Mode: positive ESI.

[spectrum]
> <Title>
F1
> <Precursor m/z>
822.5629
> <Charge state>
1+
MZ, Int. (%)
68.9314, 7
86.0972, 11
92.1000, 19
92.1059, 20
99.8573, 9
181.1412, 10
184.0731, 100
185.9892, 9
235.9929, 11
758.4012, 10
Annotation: Best ion formula, uncertain: C44H82NNaO9P+. Likely class: Glycerophospholipids. Another ion of the same compound would help confirm this. It comes off at 2.5 min. Energy setting: 30.
Peaks:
235.9929 = C4H8NNaO7P+
86.0972 = C5H12N+

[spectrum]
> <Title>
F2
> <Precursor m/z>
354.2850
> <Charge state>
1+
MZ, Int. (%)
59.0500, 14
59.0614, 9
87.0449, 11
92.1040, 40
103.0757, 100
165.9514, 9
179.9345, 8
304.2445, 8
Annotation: C17H40NO6+; most likely C17H36O6 as [M+NH4]+. No structure assigned. This scan alone may not settle the call. It comes off at 2.5 min. Energy setting: 30.
Possible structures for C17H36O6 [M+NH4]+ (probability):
0.38 CCCCOCCOCCOCOCCOCCOCCCC
0.62 something else
Peaks:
103.0757 = C5H11O2+
87.0449 = C4H7O2+
59.0500 = C3H7O+

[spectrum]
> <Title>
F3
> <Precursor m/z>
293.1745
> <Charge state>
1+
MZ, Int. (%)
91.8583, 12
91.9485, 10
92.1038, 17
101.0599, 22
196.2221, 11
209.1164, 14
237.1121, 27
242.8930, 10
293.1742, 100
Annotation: Best ion formula, uncertain: C17H25O4+. It comes off at 2.5 min. Energy setting: 30.

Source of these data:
Organism: Homo sapiens
MS platform: Thermo Q Exactive Orbitrap
Run details: material: cultured CD34+-derived reticulocytes; method: lipidomics, positive mode; extract: MeOH:MeCN:H2O (5:3:2)
Project: Complete absence of GLUT1 does not impair human terminal erythroid differentiation
Repository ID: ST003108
